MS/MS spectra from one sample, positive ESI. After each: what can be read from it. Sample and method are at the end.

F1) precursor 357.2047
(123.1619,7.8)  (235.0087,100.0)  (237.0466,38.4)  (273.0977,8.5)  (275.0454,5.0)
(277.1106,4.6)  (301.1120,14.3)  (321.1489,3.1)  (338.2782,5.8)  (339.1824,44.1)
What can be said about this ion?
Composition C22H29O4+; not identified further. This scan alone may not settle the call. Much of the strong signal is not assigned to this ion. Retention 776 s.

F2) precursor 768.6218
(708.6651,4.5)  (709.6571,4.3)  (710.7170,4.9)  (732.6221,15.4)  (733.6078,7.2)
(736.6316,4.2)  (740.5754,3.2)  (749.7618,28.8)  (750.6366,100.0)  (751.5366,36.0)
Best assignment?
Ion formula probably C45H87NO6P+. This scan alone may not settle the call. Much of the strong signal is not assigned to this ion. Retention 777 s.

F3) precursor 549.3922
(219.1016,5.7) [C13H15O3+]  (235.0961,15.4) [C13H15O4+]  (285.1479,8.9) [C18H21O3+]  (291.1585,35.2) [C17H23O4+]  (341.2106,27.5) [C22H29O3+]
(357.2054,100.0) [C22H29O4+]  (411.2516,4.8) [C26H35O4+]  (413.2678,10.8) [C26H37O4+]  (425.2677,16.6) [C27H37O4+]  (481.3307,15.9) [C31H45O4+ (C5H8 lost)]
Annotation?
Ion formula probably C36H53O4+. Class: Prenol lipids. Retention 782 s.

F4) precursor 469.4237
(95.0850,9.1) [C7H11+]  (97.1007,13.1) [C7H13+]  (109.1008,8.6) [C8H13+]  (111.1164,8.6) [C8H15+]  (121.1008,7.7) [C9H13+]
(135.1165,9.6) [C10H15+]  (149.1321,9.3) [C11H17+]  (377.3768,16.6) [C26H49O+ (C3H8O3 lost)]  (451.4138,13.0) [C29H55O3+ (H2O lost)]  (469.4243,100.0) [C29H57O4+ precursor]
Best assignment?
Tentatively the lipid MG 26:1 (C29H56O4, [M+H]+). Retention 782 s.

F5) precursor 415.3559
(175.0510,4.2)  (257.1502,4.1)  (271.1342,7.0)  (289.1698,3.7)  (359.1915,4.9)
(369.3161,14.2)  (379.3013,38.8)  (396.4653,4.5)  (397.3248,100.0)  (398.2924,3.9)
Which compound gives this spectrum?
Ion formula probably C28H47O2+. This scan alone may not settle the call. Much of the strong signal is not assigned to this ion. Retention 788 s.

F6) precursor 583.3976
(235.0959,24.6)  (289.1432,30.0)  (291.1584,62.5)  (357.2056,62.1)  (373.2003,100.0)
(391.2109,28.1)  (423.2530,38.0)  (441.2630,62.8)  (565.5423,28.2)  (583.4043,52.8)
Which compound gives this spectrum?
Ranked ion formulas (unconfirmed): C36H55O6+ 0.58. Assuming C36H55O6+: fragments: 441.2630 C27H37O5+, 423.2530 C27H35O4+, 391.2109 C22H31O6+, 373.2003 C22H29O5+, 357.2056 C22H29O4+, 291.1584 C17H23O4+, 289.1432 C17H21O4+, 235.0959 C13H15O4+. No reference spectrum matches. Retention 789 s.

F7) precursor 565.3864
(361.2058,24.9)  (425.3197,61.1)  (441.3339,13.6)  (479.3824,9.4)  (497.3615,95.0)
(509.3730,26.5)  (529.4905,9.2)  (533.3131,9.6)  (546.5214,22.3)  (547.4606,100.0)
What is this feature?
Ion formula probably C36H53O5+. This scan alone may not settle the call. Much of the strong signal is not assigned to this ion. Retention 790 s.

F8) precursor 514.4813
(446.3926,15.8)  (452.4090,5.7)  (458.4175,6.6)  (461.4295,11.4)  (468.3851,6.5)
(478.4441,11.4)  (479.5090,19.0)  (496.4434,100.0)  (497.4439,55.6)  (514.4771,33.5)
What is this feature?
Ion formula probably C31H64NO4+. This scan alone may not settle the call. Much of the strong signal is not assigned to this ion. Retention 791 s.

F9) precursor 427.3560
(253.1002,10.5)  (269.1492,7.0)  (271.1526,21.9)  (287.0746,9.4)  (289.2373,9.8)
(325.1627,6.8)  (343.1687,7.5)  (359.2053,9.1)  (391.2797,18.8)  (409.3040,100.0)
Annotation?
Composition C29H47O2+; not identified further. This scan alone may not settle the call. Much of the strong signal is not assigned to this ion. Retention 792 s.

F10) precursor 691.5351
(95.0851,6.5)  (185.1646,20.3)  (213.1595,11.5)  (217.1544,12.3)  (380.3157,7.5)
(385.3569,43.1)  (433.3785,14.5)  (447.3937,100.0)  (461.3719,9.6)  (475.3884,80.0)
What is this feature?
Small ions: 95.0851 C7H11+. Ranked ion formulas (unconfirmed): C39H71N4O6+ 0.25; C37H76N2O7P+ 0.20. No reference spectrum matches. Retention 792 s.

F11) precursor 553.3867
(95.0851,60.0) [C7H11+]  (97.1007,25.8) [C7H13+]  (109.1008,56.4) [C8H13+]  (121.1008,23.5) [C9H13+]  (123.1165,38.9) [C9H15+]
(135.1166,100.0) [C10H15+]  (137.1324,24.9) [C10H17+]  (247.2053,85.0) [C17H27O+]  (443.4246,24.9)  (461.4341,80.0)
What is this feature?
C35H53O5+; most likely C35H52O5 as [M+H]+. No structure assigned. Retention 799 s.

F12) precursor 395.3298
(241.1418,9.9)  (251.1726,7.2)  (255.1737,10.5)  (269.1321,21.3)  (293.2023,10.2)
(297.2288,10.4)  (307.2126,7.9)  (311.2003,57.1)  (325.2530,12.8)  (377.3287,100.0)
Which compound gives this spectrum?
Composition C28H43O+; not identified further. This scan alone may not settle the call. Much of the strong signal is not assigned to this ion. Retention 801 s.

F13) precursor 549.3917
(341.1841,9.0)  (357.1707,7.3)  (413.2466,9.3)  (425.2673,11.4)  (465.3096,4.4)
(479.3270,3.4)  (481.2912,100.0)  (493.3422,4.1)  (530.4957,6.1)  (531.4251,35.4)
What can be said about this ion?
Ion formula probably C36H53O4+. This scan alone may not settle the call. Much of the strong signal is not assigned to this ion. Retention 803 s.

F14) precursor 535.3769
(95.0851,6.6) [C7H11+]  (109.1008,7.7) [C8H13+]  (135.1166,7.2) [C10H15+]  (221.0806,7.5) [C12H13O4+]  (277.1428,24.4) [C16H21O4+]
(341.2103,17.9) [C22H29O3+]  (343.1898,100.0) [C21H27O4+]  (399.2517,7.5) [C25H35O4+]  (411.2522,18.5) [C26H35O4+]  (467.3138,13.1) [C30H43O4+ (C5H8 lost)]
What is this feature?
Ion formula probably C35H51O4+. Class: Prenol lipids. Retention 803 s.

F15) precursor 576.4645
(334.2539,13.9)  (352.2507,100.0) [C17H38NO4S+]  (558.5033,66.1)
Annotation?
Ion formula probably C32H66NO5S+. Retention 806 s.
Possible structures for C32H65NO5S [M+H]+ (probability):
  Sulfobacin B, CC(C)CCCCCCCCCCCC(=O)NC(CS(=O)(=O)O)C(O)CCCCCCCCCCCC(C)C 0.15
  other 0.85

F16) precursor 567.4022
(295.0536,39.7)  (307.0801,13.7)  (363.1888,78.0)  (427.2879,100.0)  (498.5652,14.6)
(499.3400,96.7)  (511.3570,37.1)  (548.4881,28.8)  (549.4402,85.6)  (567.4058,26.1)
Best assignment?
Ion formula probably C36H55O5+. Retention 807 s.

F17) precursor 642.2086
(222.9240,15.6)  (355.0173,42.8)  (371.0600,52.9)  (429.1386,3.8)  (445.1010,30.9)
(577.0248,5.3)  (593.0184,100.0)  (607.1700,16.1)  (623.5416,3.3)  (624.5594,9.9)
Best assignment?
Reads as siloxane background ion. This scan alone may not settle the call. Retention 812 s.

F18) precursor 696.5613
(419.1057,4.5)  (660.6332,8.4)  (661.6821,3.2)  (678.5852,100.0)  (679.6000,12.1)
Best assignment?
Reads as inorganic or metal-containing ion. Retention 818 s.

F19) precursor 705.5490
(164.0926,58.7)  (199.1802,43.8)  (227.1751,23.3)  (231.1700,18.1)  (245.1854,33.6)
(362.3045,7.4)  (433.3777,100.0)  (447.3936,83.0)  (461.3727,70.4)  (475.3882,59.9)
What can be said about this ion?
Small ions: 164.0926 C7H10N5+. No formula scored well. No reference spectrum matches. Retention 818 s.

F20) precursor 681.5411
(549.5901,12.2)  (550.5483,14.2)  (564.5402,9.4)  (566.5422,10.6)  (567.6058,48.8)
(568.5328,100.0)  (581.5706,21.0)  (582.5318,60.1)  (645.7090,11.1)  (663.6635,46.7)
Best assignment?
Reads as inorganic or metal-containing ion. Retention 820 s.

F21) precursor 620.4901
(124.0059,16.2) [C2H6NO3S+]  (334.2404,100.0) [C17H36NO3S+]  (352.2506,82.6) [C17H38NO4S+]  (584.4696,20.3) [C34H66NO4S+ (2 H2O lost)]  (602.4795,14.5) [C34H68NO5S+ (H2O lost)]
Which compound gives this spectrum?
Tentatively Sulfobacin A, CC(C)CCCCCCCCCCCC(O)CC(=O)NC(CS(=O)(=O)O)C(O)CCCCCCCCCCCC(C)C or a related isomer (C34H69NO6S, [M+H]+). Class: Fatty Acyls. Retention 824 s.
Possible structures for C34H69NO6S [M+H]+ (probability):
  Sulfobacin A, CC(C)CCCCCCCCCCCC(O)CC(=O)NC(CS(=O)(=O)O)C(O)CCCCCCCCCCCC(C)C 0.53
  CCCCCCCCCCCCCCCC(O)C(=O)NC(CS(=O)(=O)O)C(O)CCCCCCCCCCCCCC 0.09
  other 0.38

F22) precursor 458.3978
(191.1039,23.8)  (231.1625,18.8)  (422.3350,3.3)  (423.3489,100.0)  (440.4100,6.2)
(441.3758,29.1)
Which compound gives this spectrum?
Composition C30H52NO2+; not identified further. This scan alone may not settle the call. Retention 825 s.

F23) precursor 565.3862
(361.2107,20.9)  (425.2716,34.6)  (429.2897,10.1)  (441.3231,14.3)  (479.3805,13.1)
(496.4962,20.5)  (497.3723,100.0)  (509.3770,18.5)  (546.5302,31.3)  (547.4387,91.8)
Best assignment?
Composition C36H53O5+; not identified further. This scan alone may not settle the call. Much of the strong signal is not assigned to this ion. Retention 826 s.

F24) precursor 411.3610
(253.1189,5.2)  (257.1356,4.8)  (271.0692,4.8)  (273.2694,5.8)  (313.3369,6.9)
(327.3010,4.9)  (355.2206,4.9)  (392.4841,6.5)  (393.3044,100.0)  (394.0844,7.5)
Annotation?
Ion formula probably C29H47O+. This scan alone may not settle the call. Much of the strong signal is not assigned to this ion. Retention 829 s.

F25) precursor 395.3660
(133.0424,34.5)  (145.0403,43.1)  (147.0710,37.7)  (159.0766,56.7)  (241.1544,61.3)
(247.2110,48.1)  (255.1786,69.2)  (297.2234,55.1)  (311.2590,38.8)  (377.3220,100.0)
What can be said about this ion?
Ion formula probably C29H47+. This scan alone may not settle the call. Much of the strong signal is not assigned to this ion. Retention 830 s.

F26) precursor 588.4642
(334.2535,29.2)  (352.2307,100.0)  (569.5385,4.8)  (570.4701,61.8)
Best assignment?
Composition C33H66NO5S+; not identified further. This scan alone may not settle the call. Retention 834 s.

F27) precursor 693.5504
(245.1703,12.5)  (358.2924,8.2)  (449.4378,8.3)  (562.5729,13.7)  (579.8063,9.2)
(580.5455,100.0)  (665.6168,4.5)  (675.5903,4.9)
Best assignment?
Reads as inorganic or metal-containing ion. Retention 837 s.

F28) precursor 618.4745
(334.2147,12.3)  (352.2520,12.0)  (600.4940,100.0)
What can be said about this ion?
Composition C34H68NO6S+; not identified further. This scan alone may not settle the call. Much of the strong signal is not assigned to this ion. Retention 843 s.

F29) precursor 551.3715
(203.1785,35.2) [C15H23+]  (221.0805,100.0) [C12H13O4+]  (225.0755,39.1) [C11H13O5+]  (279.1226,37.3) [C15H19O5+]  (293.1381,47.3) [C16H21O5+]
(341.3609,47.9)  (359.1848,47.3) [C21H27O5+]  (427.2465,78.1) [C26H35O5+]  (483.3087,61.4) [C30H43O5+ (C5H8 lost)]  (533.2784,73.9)
What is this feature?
Ion formula probably C35H51O5+. Class: Prenol lipids. Retention 844 s.
Possible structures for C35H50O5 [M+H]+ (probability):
  CC(C)=CCCC1(C)C(CC=C(C)C)CC2(CC=C(C)C)C(=O)C1(C(=O)C(C)C)C(=O)C1=C2OC(C)(C)C2OC12 (in silico) 0.06
  CC(C)=CCCC(C)=CCC12CC3C(C4OC4(C)C)C(CC=C(C)C)(C1=O)C(=O)C(C(=O)C(C)C)(C2=O)C3(C)C 0.04
  other 0.90

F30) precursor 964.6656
(183.1488,100.0) [C10H19N2O+]  (211.1439,55.3) [C11H19N2O2+]  (282.1805,60.5) [C14H24N3O3+]  (353.2212,20.4) [C22H29N2O2+]  (383.2279,20.2)
(394.3307,27.7) [C24H44NO3+]  (401.2389,97.3)  (493.3989,25.6)  (564.4360,24.7)  (946.6563,21.8) [C50H88N7O10+ (H2O lost)]
Identity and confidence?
Likely Peptidolipin NA, CCCCCCCCCCCCCCCCCC1CC(=O)NC(C(C)O)C(=O)NC(C(C)C)C(=O)NC(C)C(=O)N2CCCC2C(=O)NC(C(C)CC)C(=O)NC(C)C(=O)NC(C(C)O)C(=O)O1 or a close isomer (C50H89N7O11, [M+H]+). Class: Peptidomimetics. Retention 845 s.
Possible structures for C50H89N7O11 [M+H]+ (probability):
  Peptidolipin NA, CCCCCCCCCCCCCCCCCC1CC(=O)NC(C(C)O)C(=O)NC(C(C)C)C(=O)NC(C)C(=O)N2CCCC2C(=O)NC(C(C)CC)C(=O)NC(C)C(=O)NC(C(C)O)C(=O)O1 0.75
  other 0.25

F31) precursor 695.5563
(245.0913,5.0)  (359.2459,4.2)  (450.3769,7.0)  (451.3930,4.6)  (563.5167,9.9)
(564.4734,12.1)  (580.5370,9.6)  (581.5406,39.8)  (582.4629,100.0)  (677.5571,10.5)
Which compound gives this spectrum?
Reads as inorganic or metal-containing ion. This scan alone may not settle the call. Retention 851 s.

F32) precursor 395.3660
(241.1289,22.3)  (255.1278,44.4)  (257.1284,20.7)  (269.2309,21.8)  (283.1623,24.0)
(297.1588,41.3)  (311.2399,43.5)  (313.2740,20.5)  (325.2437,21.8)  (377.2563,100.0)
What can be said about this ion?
Ion formula probably C29H47+. This scan alone may not settle the call. Much of the strong signal is not assigned to this ion. Retention 851 s.

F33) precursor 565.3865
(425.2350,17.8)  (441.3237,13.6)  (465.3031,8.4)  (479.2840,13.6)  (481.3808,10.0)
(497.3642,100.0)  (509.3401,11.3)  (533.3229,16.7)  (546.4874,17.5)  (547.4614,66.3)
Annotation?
Composition C36H53O5+; not identified further. This scan alone may not settle the call. Retention 855 s.

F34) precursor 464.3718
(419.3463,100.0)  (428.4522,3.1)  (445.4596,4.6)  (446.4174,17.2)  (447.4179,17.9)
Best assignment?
Ion formula probably C28H50NO4+. Much of the strong signal is not assigned to this ion. Retention 857 s.

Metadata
Source given for the study: soil microbial community
MS platform: LTQ Orbitrap Velos Pro
Run details: material: arid grassland soil; treatment: rewetting with water to 19% gravimetric water; time: 10 min after wet-up; method: LC-MS/MS positive mode, reversed-phase lipidomics
Project: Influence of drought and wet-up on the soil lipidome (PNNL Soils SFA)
